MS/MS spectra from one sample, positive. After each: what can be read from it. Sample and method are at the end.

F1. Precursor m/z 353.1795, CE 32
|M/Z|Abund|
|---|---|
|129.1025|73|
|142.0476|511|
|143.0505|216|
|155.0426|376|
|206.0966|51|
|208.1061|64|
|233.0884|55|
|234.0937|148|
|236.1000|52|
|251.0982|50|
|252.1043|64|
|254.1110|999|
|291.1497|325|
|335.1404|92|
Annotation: [M+Na]+ of C14H26N4O5; a weak lead is Asn-Val-Val, CC(C)C(NC(=O)C(NC(=O)C(N)CC(N)=O)C(C)C)C(=O)O or something close to it. Class: Polypeptides. A better scan would help confirm this. The spectrum may be mixed. tR 4.6 min.
Assigned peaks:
  254.1110: C9H17N3NaO4+ (loss of C5H9NO)
  236.1000: C9H15N3NaO3+ (loss of C5H11NO2)
  233.0884: C7H13N4O5+ (loss of C7H13Na)
  208.1061: C8H15N3NaO2+ (loss of C6H11NO3)
  155.0426: C4H8N2NaO3+ (loss of C10H18N2O2)
  142.0476: C4H9NNaO3+
  129.1025: C6H13N2O+
Candidates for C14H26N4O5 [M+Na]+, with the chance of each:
  62% Asn-Val-Val, CC(C)C(NC(=O)C(NC(=O)C(N)CC(N)=O)C(C)C)C(=O)O
  38% other

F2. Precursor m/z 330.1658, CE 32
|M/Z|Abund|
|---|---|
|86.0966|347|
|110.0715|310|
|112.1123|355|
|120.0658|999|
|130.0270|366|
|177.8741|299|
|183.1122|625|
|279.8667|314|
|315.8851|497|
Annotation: Best ion formula, uncertain: C14H24N3O6+. tR 4.6 min.
Assigned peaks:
  183.1122: C9H15N2O2+ (loss of C5H9NO4)
  120.0658: C4H10NO3+
  112.1123: C7H14N+
  110.0715: C5H8N3+
  86.0966: C5H12N+
Candidates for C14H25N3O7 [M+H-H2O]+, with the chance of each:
  12% Asp-Leu-Thr, CC(C)CC(NC(=O)C(N)CC(=O)O)C(=O)NC(C(=O)O)C(C)O
  88% other

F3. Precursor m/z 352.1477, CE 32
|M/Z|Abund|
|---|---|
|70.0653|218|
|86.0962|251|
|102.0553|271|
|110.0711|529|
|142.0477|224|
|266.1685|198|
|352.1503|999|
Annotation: C14H23N3NaO6+; most likely C14H23N3O6 as [M+Na]+. No structure assigned. A better scan would help confirm this. tR 4.6 min.
Assigned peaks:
  352.1503: precursor
  142.0477: C4H9NNaO3+
  110.0711: C5H8N3+
  102.0553: C4H8NO2+
  86.0962: C5H12N+
  70.0653: C4H8N+

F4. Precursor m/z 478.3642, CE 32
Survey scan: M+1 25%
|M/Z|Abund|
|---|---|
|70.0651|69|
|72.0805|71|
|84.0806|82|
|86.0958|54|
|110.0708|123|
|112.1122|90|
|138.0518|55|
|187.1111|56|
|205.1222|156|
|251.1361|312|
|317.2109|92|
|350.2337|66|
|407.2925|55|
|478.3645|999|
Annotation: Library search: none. Formula: undetermined. Fragments with one fitting formula: 112.1122 C7H14N+, 110.0708 C5H8N3+, 84.0806 C5H10N+, 72.0805 C4H10N+, 70.0651 C4H8N+. tR 4.7 min.

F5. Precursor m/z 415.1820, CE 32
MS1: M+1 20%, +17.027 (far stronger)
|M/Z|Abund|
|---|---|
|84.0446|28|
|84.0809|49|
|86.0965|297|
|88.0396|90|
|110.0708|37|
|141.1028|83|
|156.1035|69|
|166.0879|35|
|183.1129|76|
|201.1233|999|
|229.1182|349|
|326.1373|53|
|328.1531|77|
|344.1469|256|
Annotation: Best ion formula, uncertain: C17H27N4O8+. tR 4.7 min.
Assigned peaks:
  229.1182: C10H17N2O4+ (loss of C7H10N2O4)
  201.1233: C9H17N2O3+
  183.1129: C9H15N2O2+
  141.1028: C7H13N2O+
  88.0396: C3H6NO2+
  86.0965: C5H12N+
  84.0809: C5H10N+
Candidates, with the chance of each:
  5% CC(C)CC1NC(=O)C(CC(=O)O)NC(=O)C(C)NC(=O)C(CC(=O)O)NC1=O as [M+H]+ (in silico)
  3% CC(C)CC(NC(=O)C(N)CC(=O)O)C(=O)NC(CC(=O)O)C(=O)NC(C)C(=O)O as [M+H-H2O]+ (in silico)
  3% CC(C)CC1NC(=O)C(CC(=O)O)NC(=O)C(CC(=O)O)NC(=O)C(C)NC1=O as [M+H]+ (in silico)
  89% other

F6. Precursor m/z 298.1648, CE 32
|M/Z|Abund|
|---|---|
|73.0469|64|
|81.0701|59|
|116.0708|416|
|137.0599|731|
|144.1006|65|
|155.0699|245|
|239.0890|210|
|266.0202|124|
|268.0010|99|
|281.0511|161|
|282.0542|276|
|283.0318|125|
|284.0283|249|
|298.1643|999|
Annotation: The ion is C15H24NO5+. A better scan would help confirm this. The spectrum may be mixed. tR 4.7 min.
Assigned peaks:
  298.1643: precursor
  155.0699: C8H11O3+ (loss of C7H13NO2)
  137.0599: C8H9O2+ (loss of C7H15NO3)
  116.0708: C5H10NO2+ (loss of C10H14O3)
  81.0701: C6H9+

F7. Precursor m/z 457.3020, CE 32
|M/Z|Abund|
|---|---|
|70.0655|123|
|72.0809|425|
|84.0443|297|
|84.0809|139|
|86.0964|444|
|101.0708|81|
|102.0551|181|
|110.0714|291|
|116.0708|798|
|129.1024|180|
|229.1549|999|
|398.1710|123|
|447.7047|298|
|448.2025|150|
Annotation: Best ion formula, uncertain: C22H41N4O6+. The spectrum may be mixed. tR 4.7 min.
Assigned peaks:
  229.1549: C11H21N2O3+
  129.1024: C6H13N2O+
  116.0708: C5H10NO2+
  110.0714: C5H8N3+
  102.0551: C4H8NO2+
  101.0708: C4H9N2O+
  86.0964: C5H12N+
  84.0809: C5H10N+
  84.0443: C4H6NO+
  72.0809: C4H10N+
  70.0655: C4H8N+

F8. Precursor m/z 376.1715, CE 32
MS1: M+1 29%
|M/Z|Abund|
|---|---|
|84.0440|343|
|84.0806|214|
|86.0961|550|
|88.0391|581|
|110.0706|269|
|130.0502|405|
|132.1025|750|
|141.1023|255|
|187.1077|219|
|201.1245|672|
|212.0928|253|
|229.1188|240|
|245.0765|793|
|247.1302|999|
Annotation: The ion is C15H26N3O8+. Class: Carboxylic acids and derivatives. tR 4.8 min.
Assigned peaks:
  245.0765: C9H13N2O6+ (loss of C6H13NO2)
  229.1188: C10H17N2O4+ (loss of C5H9NO4)
  212.0928: C10H14NO4+ (loss of C5H12N2O4)
  201.1245: C9H17N2O3+ (loss of C6H9NO5)
  187.1077: C8H15N2O3+ (loss of C7H11NO5)
  141.1023: C7H13N2O+
  132.1025: C6H14NO2+
  130.0502: C5H8NO3+
  110.0706: C5H8N3+
  88.0391: C3H6NO2+
  86.0961: C5H12N+
  84.0806: C5H10N+
  84.0440: C4H6NO+

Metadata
Organism: Homo sapiens
Instrument: Thermo Q Exactive HF-X Orbitrap
Sample metadata: material: seminal plasma; clinical group: normal semen quality; birth outcome: Not-live birth; chromatography: Reversed phase; Acquity UPLC HSS T3 C18 (100 x 2.1mm, 1.8um); seminal quality: NSQ
Data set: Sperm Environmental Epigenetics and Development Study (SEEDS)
